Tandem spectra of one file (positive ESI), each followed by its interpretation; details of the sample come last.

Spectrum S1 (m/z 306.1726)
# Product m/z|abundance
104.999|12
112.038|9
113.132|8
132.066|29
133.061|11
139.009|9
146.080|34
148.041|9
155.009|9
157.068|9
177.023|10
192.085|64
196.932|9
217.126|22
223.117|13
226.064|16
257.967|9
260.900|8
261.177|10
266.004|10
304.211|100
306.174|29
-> By mass alone: 146.080 C6H12NO3+, 113.132 C8H17+. No formula scored well. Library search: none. Eluted at 166 s.

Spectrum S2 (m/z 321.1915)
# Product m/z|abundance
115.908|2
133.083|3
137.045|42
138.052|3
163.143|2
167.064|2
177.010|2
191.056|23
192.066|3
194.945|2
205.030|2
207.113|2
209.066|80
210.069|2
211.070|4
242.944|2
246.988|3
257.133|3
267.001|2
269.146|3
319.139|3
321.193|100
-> Tentative composition C16H25N4O3+. Eluted at 182 s.
Candidates for C16H24N4O3 [M+H]+, with the chance of each: denbufylline, CCCCn1c(=O)c2c(ncn2CC(C)=O)n(CCCC)c1=O 0.35; none of these 0.65
Peak formulas, by exact mass: 321.193 precursor; 209.066 C8H9N4O3+ loss of C8H16; 191.056 C8H7N4O2+ loss of C8H18O; 137.045 C5H5N4O+ loss of C11H20O2

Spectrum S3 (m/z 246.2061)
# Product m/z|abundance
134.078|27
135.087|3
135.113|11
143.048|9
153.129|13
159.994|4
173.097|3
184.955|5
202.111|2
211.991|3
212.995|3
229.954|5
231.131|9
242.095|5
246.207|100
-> Tentative composition C13H28NO3+. This scan alone may not settle the call. Eluted at 160 s.

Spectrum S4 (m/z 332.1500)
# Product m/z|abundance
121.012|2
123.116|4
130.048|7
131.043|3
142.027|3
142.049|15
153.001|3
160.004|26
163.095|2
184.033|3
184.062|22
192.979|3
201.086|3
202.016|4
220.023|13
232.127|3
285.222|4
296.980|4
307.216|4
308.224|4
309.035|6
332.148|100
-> By mass alone: 142.049 C6H8NO3+, 123.116 C9H15+. No formula scored well. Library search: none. Eluted at 164 s.

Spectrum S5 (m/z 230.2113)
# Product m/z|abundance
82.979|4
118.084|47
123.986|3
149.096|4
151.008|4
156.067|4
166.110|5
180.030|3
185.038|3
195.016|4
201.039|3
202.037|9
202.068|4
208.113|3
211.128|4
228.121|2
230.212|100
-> Tentative composition C13H28NO2+. Eluted at 164 s.

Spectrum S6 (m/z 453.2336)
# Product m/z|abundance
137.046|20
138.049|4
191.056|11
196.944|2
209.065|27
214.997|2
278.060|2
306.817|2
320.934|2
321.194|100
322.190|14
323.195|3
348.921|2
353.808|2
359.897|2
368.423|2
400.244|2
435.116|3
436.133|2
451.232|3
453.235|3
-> C21H33N4O7+; most likely C21H32N4O7 as [M+H]+. No structure assigned. Eluted at 177 s.
Candidates for C21H32N4O7 [M+H]+, with the chance of each: CCCCCCCCOC(=O)CCn1cnc2c(ncn2C2OC(CO)C(O)C2O)c1=O (in silico) 0.21; none of these 0.79
Peak formulas, by exact mass: 322.190 C20H24N3O+ loss of CH9NO6; 321.194 C18H27NO4+•; 191.056 C8H7N4O2+

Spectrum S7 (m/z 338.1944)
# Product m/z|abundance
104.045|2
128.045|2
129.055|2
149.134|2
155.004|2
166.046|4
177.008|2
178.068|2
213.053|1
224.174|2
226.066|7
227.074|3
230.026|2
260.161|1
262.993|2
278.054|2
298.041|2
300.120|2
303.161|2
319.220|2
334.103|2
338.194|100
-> Tentative composition C16H29NNaO5+. This ion alone may not settle the call. Eluted at 158 s.

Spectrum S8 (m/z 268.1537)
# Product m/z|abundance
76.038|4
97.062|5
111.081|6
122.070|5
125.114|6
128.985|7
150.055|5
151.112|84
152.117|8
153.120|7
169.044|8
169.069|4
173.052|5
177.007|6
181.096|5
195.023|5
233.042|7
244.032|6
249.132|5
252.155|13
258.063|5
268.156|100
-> By mass alone: 151.112 C10H15O+, 111.081 C7H11O+, 76.038 C2H6NO2+. Ranked ion formulas (unconfirmed): C14H22NO4+ (score 0.14, explains 28%). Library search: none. Eluted at 178 s.

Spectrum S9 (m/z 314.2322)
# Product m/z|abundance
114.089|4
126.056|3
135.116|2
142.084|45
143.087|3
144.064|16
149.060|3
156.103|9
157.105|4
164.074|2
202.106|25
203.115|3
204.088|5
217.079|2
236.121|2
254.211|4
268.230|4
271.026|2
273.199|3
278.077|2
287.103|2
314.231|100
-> The ion is C17H32NO4+. This scan alone may not settle the call. Eluted at 167 s.
Peak formulas, by exact mass: 314.231 precursor; 254.211 C15H28NO2+ loss of C2H4O2; 202.106 C9H16NO4+ loss of C8H16; 149.060 C9H9O2+ loss of C8H23NO2; 144.064 C6H10NO3+ loss of C11H22O; 142.084 C7H12NO2+ loss of C10H20O2; 135.116 C10H15+ loss of C7H17NO4

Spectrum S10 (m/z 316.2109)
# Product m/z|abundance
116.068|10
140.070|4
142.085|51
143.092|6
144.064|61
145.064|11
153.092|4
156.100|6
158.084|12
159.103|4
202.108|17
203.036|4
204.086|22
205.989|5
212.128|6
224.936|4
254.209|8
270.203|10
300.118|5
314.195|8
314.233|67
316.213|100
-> C16H30NO5+; most likely C16H29NO5 as [M+H]+. No structure assigned. Eluted at 165 s.
Peak formulas, by exact mass: 316.213 precursor; 254.209 C15H28NO2+ loss of CH2O3; 212.128 C11H18NO3+ loss of C5H12O2; 204.086 C8H14NO5+ loss of C8H16; 202.108 C9H16NO4+ loss of C7H14O; 156.100 C8H14NO2+ loss of C8H16O3; 145.064 C10H9O+ loss of C6H21NO4; 144.064 C6H10NO3+ loss of C10H20O2; 142.085 C7H12NO2+ loss of C9H18O3; 140.070 C7H10NO2+ loss of C9H20O3

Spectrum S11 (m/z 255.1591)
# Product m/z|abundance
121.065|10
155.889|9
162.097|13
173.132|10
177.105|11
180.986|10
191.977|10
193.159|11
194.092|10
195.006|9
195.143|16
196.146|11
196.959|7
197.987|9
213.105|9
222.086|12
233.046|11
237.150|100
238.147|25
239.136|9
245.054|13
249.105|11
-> Tentative composition C14H23O4+. Eluted at 182 s.

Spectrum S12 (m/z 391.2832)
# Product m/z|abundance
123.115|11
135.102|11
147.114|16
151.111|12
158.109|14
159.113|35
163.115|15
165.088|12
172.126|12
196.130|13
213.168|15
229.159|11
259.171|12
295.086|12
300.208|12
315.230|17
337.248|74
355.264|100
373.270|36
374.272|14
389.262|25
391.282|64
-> The ion is C24H39O4+. Eluted at 177 s.

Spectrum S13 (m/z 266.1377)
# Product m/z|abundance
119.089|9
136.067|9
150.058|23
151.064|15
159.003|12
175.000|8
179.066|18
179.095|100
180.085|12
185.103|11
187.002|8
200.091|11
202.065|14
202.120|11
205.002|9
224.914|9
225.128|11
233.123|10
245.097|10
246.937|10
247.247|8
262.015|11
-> Precursor loses CH2O2 + H2O to 202.120. Ranked ion formulas (unconfirmed): C14H20NO4+ (score 0.27, explains 27%). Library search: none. Eluted at 176 s.

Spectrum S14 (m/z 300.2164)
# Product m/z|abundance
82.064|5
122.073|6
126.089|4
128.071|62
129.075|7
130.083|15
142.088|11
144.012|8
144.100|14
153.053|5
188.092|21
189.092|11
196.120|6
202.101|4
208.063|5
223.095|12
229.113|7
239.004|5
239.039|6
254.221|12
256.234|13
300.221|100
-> By mass alone: 128.071 C6H10NO2+, 82.064 C5H8N+. Ranked ion formulas (unconfirmed): C16H30NO4+ (score 0.19, explains 32%). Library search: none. Eluted at 173 s.

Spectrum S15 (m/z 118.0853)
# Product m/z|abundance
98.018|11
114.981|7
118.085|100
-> Tentative composition C5H12NO2+. This scan alone may not settle the call. Eluted at 178 s.

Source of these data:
Sample origin: Mus musculus
Instrument: maXis
Run details: health: autism spectrum disorder model
Title: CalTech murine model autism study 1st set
